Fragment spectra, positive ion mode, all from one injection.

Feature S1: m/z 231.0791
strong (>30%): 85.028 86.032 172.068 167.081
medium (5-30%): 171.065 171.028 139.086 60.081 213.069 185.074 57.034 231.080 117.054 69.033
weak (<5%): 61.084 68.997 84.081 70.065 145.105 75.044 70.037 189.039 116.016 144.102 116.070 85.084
Best ion formula, uncertain: C9H15N2O3S+. Eluted at 7.1 min.
Peak formulas, by exact mass: 57.034 = C3H5O+; 60.081 = C3H10N+; 68.997 = C3HO2+; 69.033 = C4H5O+; 85.028 = C4H5O2+; 117.054 = C5H9O3+; 139.086 = C7H11N2O+ (C2H4O2S lost); 167.081 = C8H11N2O2+ (CH4OS lost); 185.074 = C8H13N2OS+ (CH2O2 lost); 213.069 = C9H13N2O2S+ (H2O lost); 231.080 = C9H15N2O3S+ (precursor)

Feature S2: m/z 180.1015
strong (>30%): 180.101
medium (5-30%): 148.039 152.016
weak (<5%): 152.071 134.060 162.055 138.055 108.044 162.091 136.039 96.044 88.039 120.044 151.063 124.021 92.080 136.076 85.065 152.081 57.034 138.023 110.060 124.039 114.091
Ion C10H14NO2+, likely [M+H]+ of C10H13NO2; structure open. Eluted at 7.2 min.
Peak formulas, by exact mass: 57.034 = C3H5O+; 85.065 = C5H9O+ (C5H5NO lost); 88.039 = C3H6NO2+ (C7H8 lost); 96.044 = C5H6NO+ (C5H8O lost); 108.044 = C6H6NO+ (C4H8O lost); 110.060 = C6H8NO+ (C4H6O lost); 114.091 = C6H12NO+ (C4H2O lost); 120.044 = C7H6NO+ (C3H8O lost); 124.039 = C6H6NO2+ (C4H8 lost); 134.060 = C8H8NO+ (C2H6O lost); 136.039 = C7H6NO2+ (C3H8 lost); 136.076 = C8H10NO+ (C2H4O lost); 138.055 = C7H8NO2+ (C3H6 lost); 151.063 = C8H9NO2+•; 152.071 = C8H10NO2+ (C2H4 lost); 162.091 = C10H12NO+ (H2O lost); 180.101 = C10H14NO2+ (precursor)

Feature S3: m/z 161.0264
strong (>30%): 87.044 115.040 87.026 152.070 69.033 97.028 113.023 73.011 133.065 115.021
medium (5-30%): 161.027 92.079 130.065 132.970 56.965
Best ion formula, uncertain: C6H9O3S+. Eluted at 7.0 min.
Peak formulas, by exact mass: 69.033 = C4H5O+ (C2H4O2S lost); 73.011 = C3H5S+ (C3H4O3 lost); 87.026 = C4H7S+ (C2H2O3 lost); 87.044 = C4H7O2+ (C2H2OS lost); 97.028 = C5H5O2+ (CH4OS lost); 113.023 = C5H5O3+ (CH4S lost); 115.021 = C5H7OS+ (CH2O2 lost); 161.027 = C6H9O3S+ (precursor)

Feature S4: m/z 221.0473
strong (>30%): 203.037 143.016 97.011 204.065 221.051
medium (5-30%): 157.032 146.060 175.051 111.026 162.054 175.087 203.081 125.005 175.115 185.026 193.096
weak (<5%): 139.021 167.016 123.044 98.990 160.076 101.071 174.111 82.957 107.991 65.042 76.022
Best ion formula, uncertain: C8H13O5S+. Eluted at 7.2 min.
Peak formulas, by exact mass: 97.011 = C5H5S+; 111.026 = C6H7S+; 125.005 = C6H5OS+ (C2H8O4 lost); 139.021 = C7H7OS+ (CH6O4 lost); 143.016 = C6H7O2S+ (C2H6O3 lost); 157.032 = C7H9O2S+ (CH2O2 + H2O lost); 167.016 = C8H7O2S+ (3 H2O lost); 185.026 = C8H9O3S+ (2 H2O lost); 203.037 = C8H11O4S+ (H2O lost)

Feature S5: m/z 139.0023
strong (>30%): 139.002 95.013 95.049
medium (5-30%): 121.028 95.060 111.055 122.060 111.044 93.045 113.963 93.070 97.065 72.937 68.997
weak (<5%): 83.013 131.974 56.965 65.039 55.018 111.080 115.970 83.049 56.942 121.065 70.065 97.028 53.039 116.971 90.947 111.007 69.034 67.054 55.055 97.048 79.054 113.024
Composition C6H3O4+; not identified further. Eluted at 7.2 min.

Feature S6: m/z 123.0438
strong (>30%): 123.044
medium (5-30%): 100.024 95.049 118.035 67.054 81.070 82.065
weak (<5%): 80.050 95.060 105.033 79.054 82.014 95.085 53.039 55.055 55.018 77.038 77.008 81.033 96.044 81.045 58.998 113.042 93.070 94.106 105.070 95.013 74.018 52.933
Composition C7H7O2+; not identified further. May be an in-source fragment. Eluted at 7.1 min.

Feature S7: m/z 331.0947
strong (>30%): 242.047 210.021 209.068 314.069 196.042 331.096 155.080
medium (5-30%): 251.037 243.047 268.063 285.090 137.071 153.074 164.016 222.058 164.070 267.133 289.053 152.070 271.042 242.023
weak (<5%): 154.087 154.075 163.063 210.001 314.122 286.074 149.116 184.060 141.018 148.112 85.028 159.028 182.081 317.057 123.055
Ion C13H19N2O6S+, likely [M+H]+ of C13H18N2O6S; structure open. Eluted at 7.1 min.
Peak formulas, by exact mass: 137.071 = C7H9N2O+; 152.070 = C8H10NO2+; 153.074 = C9H13S+; 154.087 = C8H12NO2+; 155.080 = C7H11N2O2+; 164.016 = C8H6NOS+; 164.070 = C9H10NO2+; 196.042 = C9H10NO2S+; 209.068 = C10H11NO4+•; 210.021 = C9H8NO3S+; 222.058 = C11H12NO2S+; 242.047 = C10H12NO4S+ (C3H7NO2 lost); 251.037 = C12H11O4S+ (CH8N2O2 lost); 267.133 = C13H19N2O4+ (O2S lost); 268.063 = C12H14NO4S+ (CH5NO2 lost); 285.090 = C12H17N2O4S+ (CH2O2 lost); 286.074 = C12H16NO5S+ (CH3NO lost); 314.069 = C13H16NO6S+ (NH3 lost); 331.096 = C13H19N2O6S+ (precursor)

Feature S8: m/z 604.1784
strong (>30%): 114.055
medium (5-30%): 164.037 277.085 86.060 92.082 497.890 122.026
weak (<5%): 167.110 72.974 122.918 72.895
By mass alone: 114.055 C5H8NO2+, 86.060 C4H8NO+. Eluted at 7.0 min.

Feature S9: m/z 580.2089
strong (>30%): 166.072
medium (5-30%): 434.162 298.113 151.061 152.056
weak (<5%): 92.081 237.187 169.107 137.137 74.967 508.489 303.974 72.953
By mass alone: 166.072 C6H8N5O+, 151.061 C6H7N4O+. Eluted at 7.1 min.

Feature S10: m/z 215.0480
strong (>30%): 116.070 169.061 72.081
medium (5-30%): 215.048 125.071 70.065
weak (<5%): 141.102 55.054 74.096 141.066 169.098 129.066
Best ion formula, uncertain: C8H11N2O3S+. This spectrum alone may not be enough to confirm it. Eluted at 7.2 min.
Peak formulas, by exact mass: 70.065 = C4H8N+; 116.070 = C5H10NO2+ (C3HNOS lost); 125.071 = C6H9N2O+ (C2H2O2S lost); 169.061 = C7H9N2O3+ (CH2S lost); 215.048 = C8H11N2O3S+ (precursor)

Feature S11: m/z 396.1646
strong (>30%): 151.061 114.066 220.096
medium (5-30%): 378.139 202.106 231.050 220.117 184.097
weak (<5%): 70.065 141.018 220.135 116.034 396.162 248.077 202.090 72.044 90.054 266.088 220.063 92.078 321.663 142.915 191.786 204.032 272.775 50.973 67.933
By mass alone: 151.061 C6H7N4O+, 114.066 C4H8N3O+. Eluted at 7.1 min.

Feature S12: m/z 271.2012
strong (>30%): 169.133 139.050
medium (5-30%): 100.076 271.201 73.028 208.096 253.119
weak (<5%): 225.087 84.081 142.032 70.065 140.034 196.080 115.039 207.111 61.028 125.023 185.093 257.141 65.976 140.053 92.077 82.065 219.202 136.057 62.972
By mass alone: 169.133 C9H17N2O+, 100.076 C5H10NO+, 73.028 C3H5O2+. Eluted at 7.0 min.

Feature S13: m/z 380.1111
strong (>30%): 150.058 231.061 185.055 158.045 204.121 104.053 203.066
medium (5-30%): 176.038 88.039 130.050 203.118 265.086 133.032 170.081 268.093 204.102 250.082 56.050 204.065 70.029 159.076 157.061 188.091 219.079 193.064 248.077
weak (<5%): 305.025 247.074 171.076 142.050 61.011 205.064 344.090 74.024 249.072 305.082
Tentatively Met-Asp-Asp, CSCCC(N)C(=O)NC(CC(=O)O)C(=O)NC(CC(=O)O)C(=O)O or a related isomer (C13H21N3O8S, [M+H]+). Eluted at 7.0 min.
Peak formulas, by exact mass: 56.050 = C3H6N+; 70.029 = C3H4NO+; 88.039 = C3H6NO2+; 104.053 = C4H10NS+; 130.050 = C5H8NO3+; 133.032 = C5H9O2S+; 142.050 = C6H8NO3+; 150.058 = C5H12NO2S+; 157.061 = C6H9N2O3+; 158.045 = C6H8NO4+; 159.076 = C6H11N2O3+; 170.081 = C8H12NO3+; 171.076 = C7H11N2O3+; 176.038 = C6H10NO3S+; 185.055 = C7H9N2O4+; 188.091 = C8H14NO4+; 193.064 = C6H13N2O3S+; 203.066 = C7H11N2O5+; 203.118 = C12H15N2O+; 204.065 = C11H10NO3+; 204.102 = C12H14NO2+; 219.079 = C8H15N2O3S+; 231.061 = C8H11N2O6+; 247.074 = C9H15N2O4S+; 248.077 = C9H14NO7+; 250.082 = C11H12N3O4+; 268.093 = C11H14N3O5+

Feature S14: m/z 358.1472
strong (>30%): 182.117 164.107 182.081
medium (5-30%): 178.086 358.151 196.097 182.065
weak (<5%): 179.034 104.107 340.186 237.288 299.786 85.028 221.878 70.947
Best ion formula, uncertain: C16H24NO8+. Eluted at 7.0 min.
Peak formulas, by exact mass: 164.107 = C10H14NO+; 178.086 = C10H12NO2+; 179.034 = C9H7O4+; 182.081 = C9H12NO3+; 182.117 = C10H16NO2+; 196.097 = C10H14NO3+; 358.151 = C16H24NO8+ (precursor)

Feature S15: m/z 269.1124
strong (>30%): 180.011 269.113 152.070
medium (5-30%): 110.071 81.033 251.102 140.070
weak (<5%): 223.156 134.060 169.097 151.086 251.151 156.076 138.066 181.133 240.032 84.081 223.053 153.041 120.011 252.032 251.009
Composition C12H17N2O5+; not identified further. A better scan would help confirm this. Eluted at 7.2 min.

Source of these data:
Sample origin: Homo sapiens
Run details: material: urine; treatment: smokers; method: LC-MS/MS positive, data-dependent MS2 setting IE2
Study: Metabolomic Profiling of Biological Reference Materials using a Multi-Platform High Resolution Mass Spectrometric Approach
